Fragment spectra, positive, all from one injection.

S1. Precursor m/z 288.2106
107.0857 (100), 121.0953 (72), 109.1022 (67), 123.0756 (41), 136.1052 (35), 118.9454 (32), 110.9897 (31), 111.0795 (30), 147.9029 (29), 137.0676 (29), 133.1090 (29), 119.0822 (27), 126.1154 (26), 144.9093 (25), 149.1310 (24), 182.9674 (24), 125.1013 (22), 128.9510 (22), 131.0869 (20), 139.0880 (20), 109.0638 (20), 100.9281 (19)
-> No annotation. RT = 28.5 min

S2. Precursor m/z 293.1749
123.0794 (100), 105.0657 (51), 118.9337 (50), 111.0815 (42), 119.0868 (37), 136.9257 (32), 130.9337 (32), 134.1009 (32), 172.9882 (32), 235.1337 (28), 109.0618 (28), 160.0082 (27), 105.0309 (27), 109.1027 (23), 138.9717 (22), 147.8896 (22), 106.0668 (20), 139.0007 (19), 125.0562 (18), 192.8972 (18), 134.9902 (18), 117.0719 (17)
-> Ion formula probably C17H25O4+. Much of the strong signal is not assigned to this ion. RT = 29.0 min

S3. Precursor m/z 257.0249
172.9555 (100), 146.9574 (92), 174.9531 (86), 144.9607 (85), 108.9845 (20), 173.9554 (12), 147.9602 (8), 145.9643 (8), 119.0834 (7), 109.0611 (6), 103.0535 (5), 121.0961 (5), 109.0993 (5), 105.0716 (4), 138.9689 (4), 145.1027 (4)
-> Reads as inorganic or metal-containing ion. Confidence 0.80. RT = 29.1 min

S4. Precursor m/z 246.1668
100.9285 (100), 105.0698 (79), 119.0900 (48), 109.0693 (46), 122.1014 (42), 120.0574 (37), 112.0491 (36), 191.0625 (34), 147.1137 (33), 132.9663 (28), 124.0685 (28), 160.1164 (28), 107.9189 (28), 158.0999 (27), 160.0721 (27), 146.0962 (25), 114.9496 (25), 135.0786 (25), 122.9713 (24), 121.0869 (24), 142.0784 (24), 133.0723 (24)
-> Not annotated. RT = 28.8 min

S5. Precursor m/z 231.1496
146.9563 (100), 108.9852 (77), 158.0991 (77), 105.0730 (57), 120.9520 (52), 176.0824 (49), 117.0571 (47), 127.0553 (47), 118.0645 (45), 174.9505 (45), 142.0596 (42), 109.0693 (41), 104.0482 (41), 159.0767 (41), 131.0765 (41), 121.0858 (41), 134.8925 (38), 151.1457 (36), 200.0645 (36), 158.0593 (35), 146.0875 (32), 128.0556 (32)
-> Unknown. RT = 29.3 min

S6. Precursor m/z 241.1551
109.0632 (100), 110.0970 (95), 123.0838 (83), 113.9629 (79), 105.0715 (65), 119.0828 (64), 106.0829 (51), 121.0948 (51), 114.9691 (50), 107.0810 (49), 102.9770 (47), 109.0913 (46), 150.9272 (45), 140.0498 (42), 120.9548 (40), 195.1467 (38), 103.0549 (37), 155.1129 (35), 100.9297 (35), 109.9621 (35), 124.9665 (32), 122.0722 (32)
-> The ion is C12H21N2O3+. This scan alone may not settle the call. Much of the strong signal is not assigned to this ion. RT = 28.5 min

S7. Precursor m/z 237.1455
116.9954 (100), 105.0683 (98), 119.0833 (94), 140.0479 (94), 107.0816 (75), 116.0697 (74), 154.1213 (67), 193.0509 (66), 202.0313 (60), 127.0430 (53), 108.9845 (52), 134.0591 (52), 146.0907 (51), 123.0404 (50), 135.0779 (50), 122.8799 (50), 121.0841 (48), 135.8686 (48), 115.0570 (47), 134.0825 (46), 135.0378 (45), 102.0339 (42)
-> Fragments with one fitting formula: 107.0816 C3H11N2O2+. RT = 28.7 min

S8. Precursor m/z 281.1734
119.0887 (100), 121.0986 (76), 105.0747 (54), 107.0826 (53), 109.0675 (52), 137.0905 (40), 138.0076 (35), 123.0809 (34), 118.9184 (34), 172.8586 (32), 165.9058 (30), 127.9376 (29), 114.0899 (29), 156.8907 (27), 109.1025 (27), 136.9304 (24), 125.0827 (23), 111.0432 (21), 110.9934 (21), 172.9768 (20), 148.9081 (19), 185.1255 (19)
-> Fragments with one fitting formula: 125.0827 C5H9N4+. RT = 29.4 min

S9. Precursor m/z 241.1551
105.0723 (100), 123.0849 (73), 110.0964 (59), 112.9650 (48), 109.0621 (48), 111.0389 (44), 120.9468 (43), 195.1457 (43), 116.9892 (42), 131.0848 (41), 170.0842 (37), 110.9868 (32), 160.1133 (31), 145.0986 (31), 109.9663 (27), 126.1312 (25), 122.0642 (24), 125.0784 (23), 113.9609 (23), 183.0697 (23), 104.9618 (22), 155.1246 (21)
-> Ion formula probably C12H21N2O3+. This scan alone may not settle the call. Much of the strong signal is not assigned to this ion. RT = 29.1 min

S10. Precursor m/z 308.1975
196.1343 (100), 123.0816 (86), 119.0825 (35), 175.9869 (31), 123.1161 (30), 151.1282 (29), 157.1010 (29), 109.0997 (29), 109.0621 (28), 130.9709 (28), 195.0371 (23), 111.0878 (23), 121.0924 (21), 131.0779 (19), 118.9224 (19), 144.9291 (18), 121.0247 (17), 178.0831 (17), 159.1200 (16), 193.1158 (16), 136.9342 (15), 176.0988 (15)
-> Fragments with one fitting formula: 157.1010 C12H13+. RT = 29.3 min

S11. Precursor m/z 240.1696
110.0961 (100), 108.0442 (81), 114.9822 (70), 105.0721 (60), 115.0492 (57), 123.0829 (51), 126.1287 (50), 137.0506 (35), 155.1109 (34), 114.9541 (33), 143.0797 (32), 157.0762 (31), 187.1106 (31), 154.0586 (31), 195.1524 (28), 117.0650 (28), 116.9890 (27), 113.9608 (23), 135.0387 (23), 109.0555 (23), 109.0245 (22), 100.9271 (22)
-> Fragments with one fitting formula: 110.0961 C7H12N+, 108.0442 C6H6NO+. RT = 28.9 min

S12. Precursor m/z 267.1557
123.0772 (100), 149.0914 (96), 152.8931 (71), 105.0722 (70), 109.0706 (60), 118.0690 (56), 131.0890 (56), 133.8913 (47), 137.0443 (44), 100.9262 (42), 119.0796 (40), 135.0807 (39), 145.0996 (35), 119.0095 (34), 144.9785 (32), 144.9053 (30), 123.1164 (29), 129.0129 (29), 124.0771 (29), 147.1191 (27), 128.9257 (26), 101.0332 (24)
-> Not annotated. RT = 29.1 min

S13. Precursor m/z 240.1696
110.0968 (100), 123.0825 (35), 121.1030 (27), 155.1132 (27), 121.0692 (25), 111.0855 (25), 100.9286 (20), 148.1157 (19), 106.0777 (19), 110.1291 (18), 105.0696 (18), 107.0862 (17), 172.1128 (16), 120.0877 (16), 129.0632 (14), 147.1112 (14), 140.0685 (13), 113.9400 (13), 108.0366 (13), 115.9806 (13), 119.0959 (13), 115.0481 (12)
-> Fragments with one fitting formula: 110.0968 C7H12N+, 105.0696 C8H9+. RT = 29.4 min

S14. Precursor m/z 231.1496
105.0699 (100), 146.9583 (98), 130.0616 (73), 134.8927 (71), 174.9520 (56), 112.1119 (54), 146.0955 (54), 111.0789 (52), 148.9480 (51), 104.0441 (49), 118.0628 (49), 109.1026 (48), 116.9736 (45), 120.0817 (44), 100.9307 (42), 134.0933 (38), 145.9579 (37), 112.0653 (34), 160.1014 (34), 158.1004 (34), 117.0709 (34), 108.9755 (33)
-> Fragments with one fitting formula: 112.1119 C7H14N+, 105.0699 C8H9+. RT = 28.4 min

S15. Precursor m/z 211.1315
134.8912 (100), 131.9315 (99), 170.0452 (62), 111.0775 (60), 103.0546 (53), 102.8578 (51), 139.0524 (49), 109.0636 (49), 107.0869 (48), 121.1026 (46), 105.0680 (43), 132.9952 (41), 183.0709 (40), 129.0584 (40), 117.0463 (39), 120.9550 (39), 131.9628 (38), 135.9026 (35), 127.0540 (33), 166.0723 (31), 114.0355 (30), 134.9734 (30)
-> Fragments with one fitting formula: 166.0723 C6H8N5O+. RT = 28.9 min

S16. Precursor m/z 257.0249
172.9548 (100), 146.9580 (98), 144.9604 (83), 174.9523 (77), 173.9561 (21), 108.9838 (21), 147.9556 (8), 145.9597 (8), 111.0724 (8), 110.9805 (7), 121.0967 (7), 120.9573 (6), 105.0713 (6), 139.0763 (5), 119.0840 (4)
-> Reads as inorganic or metal-containing ion. Confidence 0.80. RT = 28.7 min

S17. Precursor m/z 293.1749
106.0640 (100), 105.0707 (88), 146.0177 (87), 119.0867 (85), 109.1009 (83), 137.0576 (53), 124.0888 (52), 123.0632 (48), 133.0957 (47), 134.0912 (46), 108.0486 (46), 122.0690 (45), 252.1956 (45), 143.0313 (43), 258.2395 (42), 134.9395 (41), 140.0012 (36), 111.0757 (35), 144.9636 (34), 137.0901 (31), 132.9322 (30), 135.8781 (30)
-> Ion formula probably C17H25O4+. Much of the strong signal is not assigned to this ion. RT = 28.5 min

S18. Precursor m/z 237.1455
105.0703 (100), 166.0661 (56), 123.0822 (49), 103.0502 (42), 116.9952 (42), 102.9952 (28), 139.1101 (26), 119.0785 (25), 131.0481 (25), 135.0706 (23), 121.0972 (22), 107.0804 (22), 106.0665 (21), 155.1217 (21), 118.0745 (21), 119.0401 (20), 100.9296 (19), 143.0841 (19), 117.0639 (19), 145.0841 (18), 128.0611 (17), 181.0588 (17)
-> Fragments with one fitting formula: 121.0972 C4H13N2O2+, 103.0502 C3H7N2O2+. RT = 28.2 min

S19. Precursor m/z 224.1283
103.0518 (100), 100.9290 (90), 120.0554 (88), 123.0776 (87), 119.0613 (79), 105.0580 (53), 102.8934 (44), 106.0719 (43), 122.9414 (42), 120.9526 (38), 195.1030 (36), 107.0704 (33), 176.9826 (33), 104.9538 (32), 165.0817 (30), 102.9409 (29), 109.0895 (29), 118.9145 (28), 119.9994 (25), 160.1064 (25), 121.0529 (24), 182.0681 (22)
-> Ion formula probably C12H18NO3+. Much of the strong signal is not assigned to this ion. RT = 29.0 min

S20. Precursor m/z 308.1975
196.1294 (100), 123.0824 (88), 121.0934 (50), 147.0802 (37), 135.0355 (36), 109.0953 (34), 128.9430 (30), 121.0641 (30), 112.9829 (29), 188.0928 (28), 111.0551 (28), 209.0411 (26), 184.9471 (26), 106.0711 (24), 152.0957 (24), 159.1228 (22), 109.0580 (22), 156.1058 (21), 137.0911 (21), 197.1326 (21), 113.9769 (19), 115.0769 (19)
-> Fragments with one fitting formula: 147.0802 C10H11O+, 111.0551 C5H7N2O+. RT = 28.5 min

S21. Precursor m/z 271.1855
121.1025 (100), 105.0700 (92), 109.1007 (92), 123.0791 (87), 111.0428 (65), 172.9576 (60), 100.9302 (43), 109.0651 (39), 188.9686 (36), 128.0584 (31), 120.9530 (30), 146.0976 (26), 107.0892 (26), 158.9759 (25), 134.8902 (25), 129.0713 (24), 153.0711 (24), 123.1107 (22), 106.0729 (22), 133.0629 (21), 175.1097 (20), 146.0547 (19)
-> Fragments with one fitting formula: 109.0651 C7H9O+. RT = 28.3 min

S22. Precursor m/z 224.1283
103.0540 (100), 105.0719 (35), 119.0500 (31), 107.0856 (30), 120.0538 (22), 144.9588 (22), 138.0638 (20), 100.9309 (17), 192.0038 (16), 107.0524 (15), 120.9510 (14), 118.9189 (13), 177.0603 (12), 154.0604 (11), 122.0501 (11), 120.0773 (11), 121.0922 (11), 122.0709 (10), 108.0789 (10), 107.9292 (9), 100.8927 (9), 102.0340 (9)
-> The ion is C12H18NO3+. Much of the strong signal is not assigned to this ion. RT = 28.5 min

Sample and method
Listed for the study as a whole: rat, mouse
Mass spectrometer: 6530 QTOF/MS
Preparation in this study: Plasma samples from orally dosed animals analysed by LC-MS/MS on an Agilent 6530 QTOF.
Material: plasma
Time: 4 h
Title: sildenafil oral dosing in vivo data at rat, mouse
Tags: sildenafil, in vivo, oral dosing, rat, mouse
